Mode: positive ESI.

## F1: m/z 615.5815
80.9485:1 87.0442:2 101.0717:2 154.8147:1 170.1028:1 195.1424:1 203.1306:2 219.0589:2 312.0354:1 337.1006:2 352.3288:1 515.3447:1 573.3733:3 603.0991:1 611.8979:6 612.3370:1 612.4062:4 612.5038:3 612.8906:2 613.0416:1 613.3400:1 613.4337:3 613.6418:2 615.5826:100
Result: Best ion formula, uncertain: C38H76N2NaO2+. This ion alone may not settle the call. tR 10.8 min.

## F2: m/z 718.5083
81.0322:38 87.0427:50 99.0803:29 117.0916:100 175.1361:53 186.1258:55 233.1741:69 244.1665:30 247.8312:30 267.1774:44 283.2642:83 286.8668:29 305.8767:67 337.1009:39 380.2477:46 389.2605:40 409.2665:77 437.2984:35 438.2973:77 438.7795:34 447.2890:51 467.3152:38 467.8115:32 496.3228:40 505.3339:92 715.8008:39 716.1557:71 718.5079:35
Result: Low-mass fragments fit 117.0916 C6H13O2+, 99.0803 C6H11O+. tR 10.8 min.

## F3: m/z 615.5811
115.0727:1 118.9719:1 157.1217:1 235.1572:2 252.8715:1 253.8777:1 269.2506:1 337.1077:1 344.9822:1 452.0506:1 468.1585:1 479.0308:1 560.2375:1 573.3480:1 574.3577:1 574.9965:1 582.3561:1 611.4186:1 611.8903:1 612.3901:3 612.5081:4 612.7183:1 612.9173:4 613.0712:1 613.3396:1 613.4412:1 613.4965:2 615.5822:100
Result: Best ion formula, uncertain: C38H76N2NaO2+. This ion alone may not settle the call. tR 10.8 min.

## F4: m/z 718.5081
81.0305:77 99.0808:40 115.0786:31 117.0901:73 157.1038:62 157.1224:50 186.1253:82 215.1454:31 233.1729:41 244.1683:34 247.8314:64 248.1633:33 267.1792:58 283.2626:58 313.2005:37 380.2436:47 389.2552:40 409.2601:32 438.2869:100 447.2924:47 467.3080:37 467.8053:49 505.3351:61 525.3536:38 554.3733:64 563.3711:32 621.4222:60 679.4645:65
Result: Low-mass fragments fit 157.1224 C9H17O2+, 99.0808 C6H11O+. tR 10.8 min.

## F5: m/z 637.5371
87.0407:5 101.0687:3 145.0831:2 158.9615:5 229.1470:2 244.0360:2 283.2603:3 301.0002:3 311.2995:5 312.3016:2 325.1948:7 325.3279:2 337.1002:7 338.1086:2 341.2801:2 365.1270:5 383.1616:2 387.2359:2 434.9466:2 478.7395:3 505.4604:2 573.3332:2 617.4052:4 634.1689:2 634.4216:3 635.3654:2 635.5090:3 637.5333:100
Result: Reads as inorganic or metal-containing ion. This scan alone may not settle the call. tR 10.9 min.

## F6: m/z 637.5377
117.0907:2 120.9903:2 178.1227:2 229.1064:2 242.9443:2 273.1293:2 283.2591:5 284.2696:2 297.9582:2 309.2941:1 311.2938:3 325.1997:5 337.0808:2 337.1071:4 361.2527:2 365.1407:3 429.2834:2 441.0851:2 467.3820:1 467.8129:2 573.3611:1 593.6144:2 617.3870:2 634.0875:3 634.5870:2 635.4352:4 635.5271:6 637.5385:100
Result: Reads as inorganic or metal-containing ion. This scan alone may not settle the call. tR 10.9 min.

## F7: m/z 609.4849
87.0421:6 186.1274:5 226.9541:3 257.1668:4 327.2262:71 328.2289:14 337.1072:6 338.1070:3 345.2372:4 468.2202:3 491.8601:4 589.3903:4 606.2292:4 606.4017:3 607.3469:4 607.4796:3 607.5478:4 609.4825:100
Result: Best ion formula, uncertain: C40H65O4+. This scan alone may not settle the call. tR 10.9 min.

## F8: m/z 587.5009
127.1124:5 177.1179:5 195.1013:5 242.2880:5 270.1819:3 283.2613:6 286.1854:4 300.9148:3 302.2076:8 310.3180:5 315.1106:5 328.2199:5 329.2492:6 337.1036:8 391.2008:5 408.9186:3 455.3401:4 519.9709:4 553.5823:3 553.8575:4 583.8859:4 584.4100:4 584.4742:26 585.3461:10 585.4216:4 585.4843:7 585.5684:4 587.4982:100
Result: Ion formula C36H68NaO4+; adduct and structure open. This ion alone may not settle the call. tR 10.9 min.

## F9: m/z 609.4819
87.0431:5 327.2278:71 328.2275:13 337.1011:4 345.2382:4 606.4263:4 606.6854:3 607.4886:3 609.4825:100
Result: Candidate ion formulas, none certain: C35H65N2O6+, score 0.10. Low-mass fragments fit 87.0431 C4H7O2+. tR 10.9 min.

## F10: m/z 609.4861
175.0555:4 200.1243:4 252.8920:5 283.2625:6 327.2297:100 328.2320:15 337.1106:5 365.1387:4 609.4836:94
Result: Best ion formula, uncertain: C40H65O4+. This scan alone may not settle the call. tR 10.9 min.
Assigned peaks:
m/z 609.4836 C40H65O4+ precursor
m/z 327.2297 C22H31O2+
m/z 283.2625 C18H35O2+

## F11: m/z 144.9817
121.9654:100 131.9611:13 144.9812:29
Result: Reads as inorganic or metal-containing ion. tR 11.0 min.

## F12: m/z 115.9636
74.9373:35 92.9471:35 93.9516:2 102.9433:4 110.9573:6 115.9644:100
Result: Reads as inorganic or metal-containing ion. tR 11.0 min.

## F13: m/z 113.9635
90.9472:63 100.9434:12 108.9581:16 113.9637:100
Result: Reads as inorganic or metal-containing ion. tR 11.1 min.

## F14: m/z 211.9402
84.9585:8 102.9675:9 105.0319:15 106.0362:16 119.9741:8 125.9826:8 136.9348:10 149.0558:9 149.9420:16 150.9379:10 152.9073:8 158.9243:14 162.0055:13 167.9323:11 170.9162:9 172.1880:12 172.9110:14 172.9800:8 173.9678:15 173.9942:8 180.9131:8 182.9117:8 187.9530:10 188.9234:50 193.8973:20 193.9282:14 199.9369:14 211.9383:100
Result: Reads as inorganic or metal-containing ion. tR 11.1 min.

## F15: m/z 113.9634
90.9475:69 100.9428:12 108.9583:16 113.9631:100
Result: Reads as inorganic or metal-containing ion. tR 11.1 min.

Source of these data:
Sample origin: Homo sapiens
Instrument: maXis
Preparation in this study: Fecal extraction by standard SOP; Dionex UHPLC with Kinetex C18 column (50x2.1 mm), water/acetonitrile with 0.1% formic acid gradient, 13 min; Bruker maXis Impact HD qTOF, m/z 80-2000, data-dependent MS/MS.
Material: feces
Data set: Danone fermentation study
